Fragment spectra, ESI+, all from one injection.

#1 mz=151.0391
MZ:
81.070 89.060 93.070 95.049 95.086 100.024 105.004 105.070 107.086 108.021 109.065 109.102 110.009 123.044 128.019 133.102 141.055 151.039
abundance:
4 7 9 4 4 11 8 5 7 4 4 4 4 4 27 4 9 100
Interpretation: Best ion formula, uncertain: C8H7O3+. A better scan would help confirm this. It comes off at 0.9 min.

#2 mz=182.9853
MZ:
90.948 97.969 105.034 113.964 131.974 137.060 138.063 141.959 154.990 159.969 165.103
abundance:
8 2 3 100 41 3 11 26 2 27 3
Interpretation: Reads as inorganic or metal-containing ion. It comes off at 0.9 min.

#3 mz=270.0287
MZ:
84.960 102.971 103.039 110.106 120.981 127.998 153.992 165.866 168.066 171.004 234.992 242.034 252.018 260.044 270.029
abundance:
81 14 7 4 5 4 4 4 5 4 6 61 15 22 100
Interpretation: Probably not a sample metabolite as such: calcium adduct ion, CaC9H12NO6+. It comes off at 0.9 min.

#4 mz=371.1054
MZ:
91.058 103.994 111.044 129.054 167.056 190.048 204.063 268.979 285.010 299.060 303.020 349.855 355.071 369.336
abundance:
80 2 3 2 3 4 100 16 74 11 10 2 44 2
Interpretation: Reads as siloxane background ion. It comes off at 0.9 min.

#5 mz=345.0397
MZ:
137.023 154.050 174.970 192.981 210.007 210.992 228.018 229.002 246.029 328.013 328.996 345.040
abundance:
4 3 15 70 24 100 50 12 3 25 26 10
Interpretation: Formula candidates: C12H13N2O8S+ 0.48; C14H15Cl2N2O4+ 0.09. Losses from the precursor: NH3 to 328.013. It comes off at 1.0 min.

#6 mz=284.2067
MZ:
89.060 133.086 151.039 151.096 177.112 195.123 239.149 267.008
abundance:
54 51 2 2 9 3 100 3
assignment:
[C4H9O2+] [C6H13O3+] - - - - [C10H23O6+] -
Interpretation: Tentatively 3,6,9,12,15-Pentaoxaheptadecan-1-ol, CCOCCOCCOCCOCCOCCO (C12H26O6, [M+NH4]+). It comes off at 1.0 min.
Ranked candidates for C12H26O6 [M+NH4]+: 3,6,9,12,15-Pentaoxaheptadecan-1-ol, CCOCCOCCOCCOCCOCCO (0.54) | none of these (0.46)

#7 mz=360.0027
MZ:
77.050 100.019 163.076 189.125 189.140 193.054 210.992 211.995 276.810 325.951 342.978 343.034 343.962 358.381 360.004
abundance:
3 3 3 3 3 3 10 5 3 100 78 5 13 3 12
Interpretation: Reads as inorganic or metal-containing ion. It comes off at 1.1 min.

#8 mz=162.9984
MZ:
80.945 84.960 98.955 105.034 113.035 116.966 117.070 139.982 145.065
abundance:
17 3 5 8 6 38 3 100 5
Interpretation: Reads as inorganic or metal-containing ion. It comes off at 1.1 min.

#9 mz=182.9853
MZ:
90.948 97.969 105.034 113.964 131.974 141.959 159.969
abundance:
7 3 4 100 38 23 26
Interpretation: Reads as inorganic or metal-containing ion. It comes off at 1.1 min.

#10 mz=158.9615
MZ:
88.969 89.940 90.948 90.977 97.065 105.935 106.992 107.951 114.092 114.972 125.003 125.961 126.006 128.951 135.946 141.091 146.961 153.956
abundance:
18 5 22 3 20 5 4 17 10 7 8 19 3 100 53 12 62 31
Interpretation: Reads as inorganic or metal-containing ion. It comes off at 1.1 min.

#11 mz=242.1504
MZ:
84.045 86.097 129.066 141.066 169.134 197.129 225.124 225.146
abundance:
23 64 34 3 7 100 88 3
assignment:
[C4H6NO+] [C5H12N+] [C5H9N2O2+] - [C9H17N2O+] [C10H17N2O2+] [C11H17N2O3+] -
Interpretation: [M+H]+ of C11H19N3O3; a weak lead is CC(C)CC1NC(=O)C(CCC(N)=O)NC1=O or something close to it. Likely class: Carboxylic acids and derivatives. It comes off at 1.2 min.
Ranked candidates for C11H19N3O3 [M+H]+: CC(C)CC1NC(=O)C(CCC(N)=O)NC1=O (0.64) | 3-(5-butan-2-yl-3,6-dioxopiperazin-2-yl)propanamide, CCC(C)C1NC(=O)C(CCC(N)=O)NC1=O (in silico) (0.03) | none of these (0.33)

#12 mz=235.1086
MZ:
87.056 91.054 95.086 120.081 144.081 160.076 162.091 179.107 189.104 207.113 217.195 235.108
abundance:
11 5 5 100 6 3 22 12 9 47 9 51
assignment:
[C3H7N2O+] [C7H7+] [C7H11+] [C8H10N+] [C10H10N+] - [C10H12NO+] [C11H15O2+] [C11H13N2O+] [C11H15N2O2+] - [C12H15N2O3+ (precursor)]
Interpretation: [M+H]+ of C12H14N2O3; a weak lead is CYCLO(-PHE-SER), O=C1NC(Cc2ccccc2)C(=O)NC1CO or something close to it. It comes off at 1.2 min.
Ranked candidates: CYCLO(-PHE-SER), O=C1NC(Cc2ccccc2)C(=O)NC1CO as [M+H]+ (0.60) | Ser-phe, NC(CO)C(=O)NC(Cc1ccccc1)C(=O)O as [M+H-H2O]+ (0.06) | none of these (0.34)

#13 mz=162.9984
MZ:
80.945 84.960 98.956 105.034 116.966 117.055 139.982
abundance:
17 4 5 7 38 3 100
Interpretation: Reads as inorganic or metal-containing ion. It comes off at 1.2 min.

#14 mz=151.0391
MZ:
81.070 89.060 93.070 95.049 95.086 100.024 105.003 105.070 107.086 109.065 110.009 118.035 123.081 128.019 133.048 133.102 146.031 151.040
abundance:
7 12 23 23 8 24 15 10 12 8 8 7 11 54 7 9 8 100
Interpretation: Best ion formula, uncertain: C8H7O3+. Some main peaks are unassigned, so the spectrum may be mixed. It comes off at 1.2 min.

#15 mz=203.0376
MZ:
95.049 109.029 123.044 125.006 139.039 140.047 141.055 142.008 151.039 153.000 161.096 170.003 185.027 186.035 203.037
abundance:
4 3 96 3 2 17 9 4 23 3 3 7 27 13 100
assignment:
[C6H7O+] - [C7H7O2+] - - [C7H8O3+•] [C7H9O3+] - [C8H7O3+] - - - [C8H9O3S+] [C8H10O3S+•] [C8H11O4S+ (precursor)]
Interpretation: Likely formula C8H10O4S ([M+H]+, ion C8H11O4S+). A better scan would help confirm this. It comes off at 1.2 min.

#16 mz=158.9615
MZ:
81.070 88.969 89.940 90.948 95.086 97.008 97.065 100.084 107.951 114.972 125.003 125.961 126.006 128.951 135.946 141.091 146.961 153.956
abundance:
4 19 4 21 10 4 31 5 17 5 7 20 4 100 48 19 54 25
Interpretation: Reads as inorganic or metal-containing ion. It comes off at 1.2 min.

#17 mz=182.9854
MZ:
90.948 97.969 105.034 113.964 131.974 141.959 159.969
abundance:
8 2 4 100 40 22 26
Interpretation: Reads as inorganic or metal-containing ion. It comes off at 1.2 min.

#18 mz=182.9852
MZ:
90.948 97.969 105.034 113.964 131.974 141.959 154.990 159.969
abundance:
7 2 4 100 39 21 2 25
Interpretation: Reads as inorganic or metal-containing ion. It comes off at 1.4 min.

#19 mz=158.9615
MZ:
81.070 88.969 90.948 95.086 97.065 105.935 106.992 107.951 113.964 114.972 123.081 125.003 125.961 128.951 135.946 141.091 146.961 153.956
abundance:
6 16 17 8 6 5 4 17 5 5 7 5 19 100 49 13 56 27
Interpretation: Reads as inorganic or metal-containing ion. It comes off at 1.5 min.

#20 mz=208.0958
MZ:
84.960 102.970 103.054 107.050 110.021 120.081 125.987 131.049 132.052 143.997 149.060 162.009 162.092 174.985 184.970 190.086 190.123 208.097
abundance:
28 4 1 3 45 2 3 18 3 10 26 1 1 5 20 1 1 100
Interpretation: Best ion formula, uncertain: C11H14NO3+. It comes off at 1.5 min.

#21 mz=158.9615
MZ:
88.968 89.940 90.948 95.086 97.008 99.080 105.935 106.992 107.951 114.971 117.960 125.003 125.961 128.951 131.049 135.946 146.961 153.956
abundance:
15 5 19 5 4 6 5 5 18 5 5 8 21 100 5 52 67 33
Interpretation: Reads as inorganic or metal-containing ion. It comes off at 1.7 min.

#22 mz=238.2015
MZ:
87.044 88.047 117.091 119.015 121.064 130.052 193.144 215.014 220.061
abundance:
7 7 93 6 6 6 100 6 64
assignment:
[C4H7O2+] - [C6H13O2+] - - - [C9H21O4+] - -
Interpretation: Best ion formula, uncertain: C11H28NO4+. Likely class: Organooxygen compounds. It comes off at 1.8 min.
Ranked candidates for C11H24O4 [M+NH4]+: 1-[1-(1-ethoxypropan-2-yloxy)propan-2-yloxy]propan-2-ol, CCOCC(C)OCC(C)OCC(C)O (0.12) | 3-[3-(3-ethoxypropoxy)propoxy]propan-1-ol, CCOCCCOCCCOCCCO (0.05) | none of these (0.83)

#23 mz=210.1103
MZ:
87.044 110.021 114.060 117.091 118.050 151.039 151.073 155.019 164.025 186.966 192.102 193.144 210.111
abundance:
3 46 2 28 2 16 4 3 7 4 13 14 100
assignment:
[C4H7O2+] [C3H5NNaO2+] - [C6H13O2+] [C4H8NO3+] - [C7H12NaO2+] - - - - - [C9H17NNaO3+ (precursor)]
Interpretation: Likely formula C9H17NO3 ([M+Na]+, ion C9H17NNaO3+). It comes off at 1.9 min.

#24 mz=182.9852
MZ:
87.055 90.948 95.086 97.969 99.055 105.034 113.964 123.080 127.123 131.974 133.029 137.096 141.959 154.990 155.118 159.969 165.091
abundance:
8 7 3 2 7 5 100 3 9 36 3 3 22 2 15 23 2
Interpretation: Reads as inorganic or metal-containing ion. It comes off at 1.9 min.

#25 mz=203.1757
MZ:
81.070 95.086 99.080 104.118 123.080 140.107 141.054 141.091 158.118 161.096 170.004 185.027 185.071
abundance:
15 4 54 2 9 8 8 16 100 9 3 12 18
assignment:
[C6H9+] - [C6H11O+] - - [C8H14NO+] - - [C8H16NO2+] - - - -
Interpretation: Best ion formula, uncertain: C10H23N2O2+. It comes off at 1.9 min.
Ranked candidates for C10H19NO2 [M+NH4]+: Atagabalin, CC1CC(CN)(CC(=O)O)CC1C (0.20) | none of these (0.80)

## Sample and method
Source: Amycolatopsis
Acquired on: Q-Exactive
Preparation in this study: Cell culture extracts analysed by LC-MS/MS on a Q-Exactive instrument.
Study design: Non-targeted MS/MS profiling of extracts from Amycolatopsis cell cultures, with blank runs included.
Method: Q-Exactive LC-MS/MS
Material: cell culture extract
Project: Amycolatopsis Extracts
